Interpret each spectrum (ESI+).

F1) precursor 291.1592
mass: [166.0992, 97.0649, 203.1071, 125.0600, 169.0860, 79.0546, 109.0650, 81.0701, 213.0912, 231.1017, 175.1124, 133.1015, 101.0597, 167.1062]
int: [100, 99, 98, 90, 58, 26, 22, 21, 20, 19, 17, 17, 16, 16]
Likely formula C17H22O4 ([M+H]+, ion C17H23O4+). Estimated probability 0.89. Retention time: 289 s.
Peak assignments: 79.0546 C6H7+; 81.0701 C6H9+; 97.0649 C6H9O+; 101.0597 C5H9O2+; 109.0650 C7H9O+; 125.0600 C7H9O2+; 133.1015 C10H13+; 166.0992 C10H14O2+•; 167.1062 C10H15O2+; 169.0860 C9H13O3+; 175.1124 C12H15O+; 203.1071 C13H15O2+ (C4H8O2 lost); 213.0912 C14H13O2+ (C3H10O2 lost); 231.1017 C14H15O3+ (C3H8O lost)

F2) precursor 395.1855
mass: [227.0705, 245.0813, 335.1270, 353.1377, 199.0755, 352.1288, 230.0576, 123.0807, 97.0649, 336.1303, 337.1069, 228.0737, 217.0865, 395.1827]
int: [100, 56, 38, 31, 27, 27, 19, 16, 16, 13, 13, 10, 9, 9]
Best ion formula, uncertain: C24H27O5+. Estimated probability 0.63. Retention time: 326 s.
Peak assignments: 97.0649 C6H9O+; 199.0755 C13H11O2+; 217.0865 C13H13O3+; 227.0705 C14H11O3+; 230.0576 C13H10O4+•; 245.0813 C14H13O4+; 335.1270 C21H19O4+ (C3H8O lost); 337.1069 C20H17O5+ (C4H10 lost); 353.1377 C21H21O5+ (C3H6 lost); 395.1827 C24H27O5+ precursor

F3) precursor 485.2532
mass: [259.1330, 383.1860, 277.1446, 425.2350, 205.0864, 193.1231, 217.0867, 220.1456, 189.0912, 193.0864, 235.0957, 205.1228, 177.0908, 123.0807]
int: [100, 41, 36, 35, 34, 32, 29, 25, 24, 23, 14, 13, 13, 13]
Likely formula C28H36O7 ([M+H]+, ion C28H37O7+). Estimated probability 0.87. Retention time: 335 s.
Peak assignments: 177.0908 C11H13O2+; 189.0912 C12H13O2+; 193.0864 C11H13O3+; 193.1231 C12H17O2+; 205.0864 C12H13O3+; 205.1228 C13H17O2+; 217.0867 C13H13O3+; 220.1456 C14H20O2+•; 259.1330 C16H19O3+; 277.1446 C16H21O4+; 383.1860 C23H27O5+; 425.2350 C26H33O5+ (C2H4O2 lost)
Candidates for C28H36O7 [M+H]+, with the chance of each: CCCc1c(OCCCOc2ccc(C(C)=O)c(OC)c2CCC)ccc2c1OC(C(=O)O)CC2: 39%; not listed: 61%

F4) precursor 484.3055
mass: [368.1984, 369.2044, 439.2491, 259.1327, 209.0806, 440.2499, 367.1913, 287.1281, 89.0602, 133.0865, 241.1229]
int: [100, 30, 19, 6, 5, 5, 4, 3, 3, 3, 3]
Neutral losses: C2H7N to 439.2491. Ranked ion formulas (unconfirmed): C29H42NO5+, score 0.64. If C29H42NO5+: peaks explained: 439.2491 C27H35O5+, 367.1913 C23H27O4+, 259.1327 C16H19O3+, 209.0806 C11H13O4+. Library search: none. Retention time: 339 s.

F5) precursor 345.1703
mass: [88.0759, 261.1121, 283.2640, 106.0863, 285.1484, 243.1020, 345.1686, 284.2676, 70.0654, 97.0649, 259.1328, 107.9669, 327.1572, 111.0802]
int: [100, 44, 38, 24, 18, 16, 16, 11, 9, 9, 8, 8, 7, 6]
Composition C20H25O5+; not identified further. This scan alone may not settle the call. Some main peaks are unassigned, so the spectrum may be mixed. Retention time: 345 s.

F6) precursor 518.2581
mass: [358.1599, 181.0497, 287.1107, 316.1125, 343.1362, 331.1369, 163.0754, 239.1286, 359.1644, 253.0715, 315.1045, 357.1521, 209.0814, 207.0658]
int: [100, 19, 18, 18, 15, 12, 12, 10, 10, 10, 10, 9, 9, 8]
Ranked ion formulas (unconfirmed): C28H40NO6S+, score 0.31. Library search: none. Retention time: 387 s.

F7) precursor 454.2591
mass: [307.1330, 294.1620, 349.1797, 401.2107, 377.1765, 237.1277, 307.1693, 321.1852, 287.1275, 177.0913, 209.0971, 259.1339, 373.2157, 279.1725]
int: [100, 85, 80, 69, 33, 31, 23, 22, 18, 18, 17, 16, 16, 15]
Best ion formula, uncertain: C27H36NO5+. Estimated probability 0.79. Retention time: 409 s.
Peak assignments: 177.0913 C11H13O2+; 209.0971 C15H13O+; 237.1277 C17H17O+; 259.1339 C16H19O3+; 287.1275 C17H19O4+; 294.1620 C20H22O2+•; 307.1330 C20H19O3+; 307.1693 C21H23O2+; 321.1852 C22H25O2+; 349.1797 C23H25O3+; 373.2157 C26H29O2+ (CH7NO3 lost); 377.1765 C24H25O4+ (C3H11NO lost); 401.2107 C27H29O3+ (2 H2O + NH3 lost)

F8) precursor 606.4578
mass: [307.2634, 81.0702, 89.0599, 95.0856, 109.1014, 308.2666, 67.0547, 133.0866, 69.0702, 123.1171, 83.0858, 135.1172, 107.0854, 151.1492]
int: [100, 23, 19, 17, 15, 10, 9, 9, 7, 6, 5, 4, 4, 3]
Likely formula C32H60O9 ([M+NH4]+, ion C32H64NO9+). Likely class: Fatty Acyls. Estimated probability 0.89. Retention time: 428 s.
Peak assignments: 67.0547 C5H7+; 69.0702 C5H9+; 81.0702 C6H9+; 83.0858 C6H11+; 95.0856 C7H11+; 109.1014 C8H13+; 123.1171 C9H15+; 135.1172 C10H15+; 307.2634 C20H35O2+
Candidates for C32H60O9 [M+NH4]+, with the chance of each: CCCCCC=CCC=CCCCCCCCC(=O)OCCOCCOCCOCCOCCOCCOCCO (in silico): 18%; not listed: 82%

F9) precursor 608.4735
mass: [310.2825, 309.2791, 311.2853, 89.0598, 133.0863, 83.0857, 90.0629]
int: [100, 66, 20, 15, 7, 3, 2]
Likely formula C32H62O9 ([M+NH4]+, ion C32H66NO9+). Some main peaks are unassigned, so the spectrum may be mixed. Retention time: 453 s.

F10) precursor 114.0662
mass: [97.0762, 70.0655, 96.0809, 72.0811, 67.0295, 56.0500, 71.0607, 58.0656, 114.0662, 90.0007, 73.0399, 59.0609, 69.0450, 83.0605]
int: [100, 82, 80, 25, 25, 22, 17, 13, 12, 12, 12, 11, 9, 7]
Likely formula C4H7N3O ([M+H]+, ion C4H8N3O+). Retention time: 516 s.

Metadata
Sample origin: Homo sapiens
Mass spectrometer: Q Exactive
Preparation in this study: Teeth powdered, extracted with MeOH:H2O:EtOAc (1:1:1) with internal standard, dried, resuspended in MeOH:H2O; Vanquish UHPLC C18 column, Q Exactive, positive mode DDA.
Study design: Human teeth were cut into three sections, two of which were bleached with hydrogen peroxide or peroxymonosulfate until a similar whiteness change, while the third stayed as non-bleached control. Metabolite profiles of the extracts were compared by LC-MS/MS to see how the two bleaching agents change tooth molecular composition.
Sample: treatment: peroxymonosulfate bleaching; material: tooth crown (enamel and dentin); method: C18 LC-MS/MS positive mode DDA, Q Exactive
Title: phase 3 300 human teeth samples
MassIVE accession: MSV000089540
